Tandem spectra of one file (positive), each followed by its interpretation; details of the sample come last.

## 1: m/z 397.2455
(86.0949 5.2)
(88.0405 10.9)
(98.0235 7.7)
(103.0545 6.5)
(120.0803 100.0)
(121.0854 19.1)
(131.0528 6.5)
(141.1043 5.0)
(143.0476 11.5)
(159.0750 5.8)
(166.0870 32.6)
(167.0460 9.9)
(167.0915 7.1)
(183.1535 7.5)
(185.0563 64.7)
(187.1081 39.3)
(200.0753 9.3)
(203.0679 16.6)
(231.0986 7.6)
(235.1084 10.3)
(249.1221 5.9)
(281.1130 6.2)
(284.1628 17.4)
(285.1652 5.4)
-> C19H33N4O5+; most likely C19H32N4O5 as [M+H]+. No structure assigned. This scan alone may not settle the call. RT = 3.2 min.
Ranked candidates for C19H32N4O5 [M+H]+: CCC(C)C(N)C(=O)N1CCCC1C(=O)N1CCCC1C(=O)NC(C)C(=O)O (in silico) 0.06; CC(C)CC(N)C(=O)N1CCCC1C(=O)N1CCCC1C(=O)NC(C)C(=O)O (in silico) 0.05; none of these 0.89

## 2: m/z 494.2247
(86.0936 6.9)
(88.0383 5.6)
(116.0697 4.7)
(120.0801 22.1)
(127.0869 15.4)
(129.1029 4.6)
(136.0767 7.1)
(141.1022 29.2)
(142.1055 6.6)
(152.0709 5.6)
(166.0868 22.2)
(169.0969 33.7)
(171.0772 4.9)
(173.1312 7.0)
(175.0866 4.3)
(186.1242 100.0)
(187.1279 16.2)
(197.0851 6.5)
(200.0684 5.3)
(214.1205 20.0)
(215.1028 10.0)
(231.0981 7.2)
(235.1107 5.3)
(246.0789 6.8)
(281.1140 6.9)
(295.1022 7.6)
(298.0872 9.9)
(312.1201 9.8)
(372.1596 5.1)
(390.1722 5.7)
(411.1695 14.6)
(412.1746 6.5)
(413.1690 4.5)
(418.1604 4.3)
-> Tentative composition C22H32N5O8+. RT = 3.8 min.
Ranked candidates for C22H31N5O8 [M+H]+: CC(C)C(NC(=O)C(N)CC(N)=O)C(=O)NC(CC(=O)O)C(=O)NC(Cc1ccccc1)C(=O)O (in silico) 0.10; none of these 0.90

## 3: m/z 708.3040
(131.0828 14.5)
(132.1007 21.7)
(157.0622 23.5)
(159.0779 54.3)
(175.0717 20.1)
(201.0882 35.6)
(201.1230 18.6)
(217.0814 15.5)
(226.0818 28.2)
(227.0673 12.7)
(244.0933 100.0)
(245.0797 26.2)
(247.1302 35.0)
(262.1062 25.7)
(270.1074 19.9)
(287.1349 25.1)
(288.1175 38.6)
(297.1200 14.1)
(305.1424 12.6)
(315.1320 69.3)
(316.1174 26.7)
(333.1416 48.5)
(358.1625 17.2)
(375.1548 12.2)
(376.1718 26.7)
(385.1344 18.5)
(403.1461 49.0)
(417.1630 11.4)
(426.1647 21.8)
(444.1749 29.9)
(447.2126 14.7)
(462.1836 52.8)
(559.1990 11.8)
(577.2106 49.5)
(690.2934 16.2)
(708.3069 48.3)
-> Mass differences fit H2O to 690.2934. RT = 3.3 min

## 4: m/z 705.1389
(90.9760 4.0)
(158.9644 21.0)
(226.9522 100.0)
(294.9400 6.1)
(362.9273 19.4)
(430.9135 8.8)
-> Tentative composition C24H33O24+. This ion alone may not settle the call. Some main peaks are unassigned, so the spectrum may be mixed. RT = 0.5 min

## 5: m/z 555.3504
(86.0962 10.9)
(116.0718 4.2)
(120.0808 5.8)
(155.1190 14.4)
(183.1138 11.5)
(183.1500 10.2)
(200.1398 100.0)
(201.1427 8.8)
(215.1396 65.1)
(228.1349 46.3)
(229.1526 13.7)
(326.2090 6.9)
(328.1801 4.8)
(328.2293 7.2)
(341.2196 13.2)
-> Tentative composition C26H47N6O7+. This ion alone may not settle the call. RT = 4.2 min

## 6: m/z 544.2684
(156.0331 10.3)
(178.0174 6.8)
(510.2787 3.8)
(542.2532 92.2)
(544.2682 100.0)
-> Formula candidates: C27H47NO4PS2+, score 0.09. RT = 5.1 min

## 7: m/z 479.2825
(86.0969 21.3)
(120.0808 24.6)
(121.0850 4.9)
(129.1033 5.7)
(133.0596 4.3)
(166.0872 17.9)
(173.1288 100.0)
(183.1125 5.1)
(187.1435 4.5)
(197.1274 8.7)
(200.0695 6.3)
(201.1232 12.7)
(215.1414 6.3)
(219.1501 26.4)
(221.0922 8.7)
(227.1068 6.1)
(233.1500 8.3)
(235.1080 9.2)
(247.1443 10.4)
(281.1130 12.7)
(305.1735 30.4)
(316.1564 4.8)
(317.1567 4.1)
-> By mass alone: 129.1033 C6H13N2O+, 120.0808 C8H10N+, 86.0969 C5H12N+. Often a marker: 120.0808 (phenylalanine immonium), 86.0969 (leucine or isoleucine immonium); isomers are possible. RT = 4.0 min

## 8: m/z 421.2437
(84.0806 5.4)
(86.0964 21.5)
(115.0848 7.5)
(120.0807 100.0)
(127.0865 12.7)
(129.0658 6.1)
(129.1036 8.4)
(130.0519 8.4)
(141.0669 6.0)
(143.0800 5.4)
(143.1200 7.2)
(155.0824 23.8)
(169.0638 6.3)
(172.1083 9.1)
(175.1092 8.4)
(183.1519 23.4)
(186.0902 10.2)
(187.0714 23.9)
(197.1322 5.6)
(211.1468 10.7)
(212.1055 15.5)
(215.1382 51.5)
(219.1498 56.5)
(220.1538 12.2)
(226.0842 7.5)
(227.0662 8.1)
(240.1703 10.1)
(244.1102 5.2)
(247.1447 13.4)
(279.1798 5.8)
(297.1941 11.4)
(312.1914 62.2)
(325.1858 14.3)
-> By mass alone: 120.0807 C8H10N+, 86.0964 C5H12N+, 84.0806 C5H10N+. Often a marker: 120.0807 (phenylalanine immonium), 86.0964 (leucine or isoleucine immonium); isomers are possible. RT = 3.7 min

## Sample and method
Organism or sample type: Kyphosus sandwicensis
Acquired on: maXis
Preparation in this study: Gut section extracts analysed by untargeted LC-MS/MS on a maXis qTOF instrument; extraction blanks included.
Treatment: Sargassum diet
Setting: farmed
Material: gut (foregut or midgut)
Dataset: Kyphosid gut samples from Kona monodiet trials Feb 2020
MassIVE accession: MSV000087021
